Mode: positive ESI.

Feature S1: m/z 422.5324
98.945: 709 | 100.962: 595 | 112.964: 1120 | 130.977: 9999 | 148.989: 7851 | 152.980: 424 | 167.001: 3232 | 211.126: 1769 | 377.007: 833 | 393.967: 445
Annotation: Likely inorganic or metal-containing ion. Estimated probability 0.80. RT 1.4 min.

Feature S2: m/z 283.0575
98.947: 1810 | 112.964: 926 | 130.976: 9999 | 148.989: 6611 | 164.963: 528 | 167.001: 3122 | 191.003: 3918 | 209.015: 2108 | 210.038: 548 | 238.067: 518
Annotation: Likely inorganic or metal-containing ion. Estimated probability 0.80. RT 1.5 min.

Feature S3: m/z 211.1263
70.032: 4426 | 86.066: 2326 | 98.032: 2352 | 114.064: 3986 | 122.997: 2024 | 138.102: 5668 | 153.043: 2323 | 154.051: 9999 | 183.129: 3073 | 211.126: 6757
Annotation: No confident formula. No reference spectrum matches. RT 1.9 min.

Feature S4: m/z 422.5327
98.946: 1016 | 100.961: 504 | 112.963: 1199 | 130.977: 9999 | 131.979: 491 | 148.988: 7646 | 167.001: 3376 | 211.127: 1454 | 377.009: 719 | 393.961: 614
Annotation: Likely inorganic or metal-containing ion. Estimated probability 0.80. RT 1.9 min.

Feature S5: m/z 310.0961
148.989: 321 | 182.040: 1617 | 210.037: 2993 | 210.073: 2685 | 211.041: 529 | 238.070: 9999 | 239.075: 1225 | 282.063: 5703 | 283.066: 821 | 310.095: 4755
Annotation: Losses from the precursor: C2H4 to 282.063. Formula candidates: C11H20NO7S+ (51% of fragment height). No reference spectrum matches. RT 2.7 min.

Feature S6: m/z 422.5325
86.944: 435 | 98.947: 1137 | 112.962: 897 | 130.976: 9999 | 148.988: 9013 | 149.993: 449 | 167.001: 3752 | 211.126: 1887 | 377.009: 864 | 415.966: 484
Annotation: Likely inorganic or metal-containing ion. Estimated probability 0.80. RT 2.7 min.

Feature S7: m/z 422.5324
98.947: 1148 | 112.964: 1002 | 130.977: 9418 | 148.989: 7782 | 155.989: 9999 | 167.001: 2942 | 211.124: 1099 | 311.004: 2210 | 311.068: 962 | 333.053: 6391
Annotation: Likely inorganic or metal-containing ion. A better scan would help confirm this. Estimated probability 0.78. RT 3.4 min.

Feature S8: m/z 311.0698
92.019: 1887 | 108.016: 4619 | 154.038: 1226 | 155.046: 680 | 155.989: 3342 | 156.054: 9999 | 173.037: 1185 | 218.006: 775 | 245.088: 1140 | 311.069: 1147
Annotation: Fragments with one fitting formula: 155.046 C6H7N2O3+. No confident formula. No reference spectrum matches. RT 3.4 min.

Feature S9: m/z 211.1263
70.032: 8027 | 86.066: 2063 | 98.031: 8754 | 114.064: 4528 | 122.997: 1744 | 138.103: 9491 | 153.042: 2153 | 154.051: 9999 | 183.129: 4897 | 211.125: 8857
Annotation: No confident formula. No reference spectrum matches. RT 3.7 min.

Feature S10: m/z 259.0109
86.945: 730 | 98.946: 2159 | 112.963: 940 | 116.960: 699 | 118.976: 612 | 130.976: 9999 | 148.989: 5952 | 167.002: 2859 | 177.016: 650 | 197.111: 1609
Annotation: Likely inorganic or metal-containing ion. A better scan would help confirm this. Estimated probability 0.78. RT 4.0 min.

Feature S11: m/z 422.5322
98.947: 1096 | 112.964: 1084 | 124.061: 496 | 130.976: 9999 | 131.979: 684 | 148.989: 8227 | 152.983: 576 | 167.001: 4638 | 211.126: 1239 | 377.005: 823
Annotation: Likely inorganic or metal-containing ion. Estimated probability 0.80. RT 4.1 min.

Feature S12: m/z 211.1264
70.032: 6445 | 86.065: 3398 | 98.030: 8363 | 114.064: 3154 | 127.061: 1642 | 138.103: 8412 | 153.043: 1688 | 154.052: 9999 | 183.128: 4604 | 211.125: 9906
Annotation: No confident formula. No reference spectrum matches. RT 4.3 min.

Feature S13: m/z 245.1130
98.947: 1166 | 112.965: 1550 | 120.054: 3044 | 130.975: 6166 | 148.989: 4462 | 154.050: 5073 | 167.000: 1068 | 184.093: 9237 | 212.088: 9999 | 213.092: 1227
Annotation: Losses from the precursor: C3H9NO2 to 154.050. Fragments with one fitting formula: 154.050 C7H8NO3+. No confident formula. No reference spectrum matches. RT 4.4 min.

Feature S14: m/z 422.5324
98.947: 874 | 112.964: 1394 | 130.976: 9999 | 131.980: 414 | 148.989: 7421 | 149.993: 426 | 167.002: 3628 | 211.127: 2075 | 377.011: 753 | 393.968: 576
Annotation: Likely inorganic or metal-containing ion. Estimated probability 0.80. RT 4.7 min.

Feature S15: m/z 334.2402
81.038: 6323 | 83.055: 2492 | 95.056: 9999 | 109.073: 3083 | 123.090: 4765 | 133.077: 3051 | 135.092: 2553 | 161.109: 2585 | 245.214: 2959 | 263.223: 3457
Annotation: No confident formula. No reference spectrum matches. RT 5.2 min.

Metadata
Acquired on: impact HD
Study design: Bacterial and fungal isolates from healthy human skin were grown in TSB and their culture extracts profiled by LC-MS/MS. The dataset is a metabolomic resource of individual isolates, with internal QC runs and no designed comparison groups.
Run type: pooled QC
Study: Human Skin Microbiome Isolates
Accession: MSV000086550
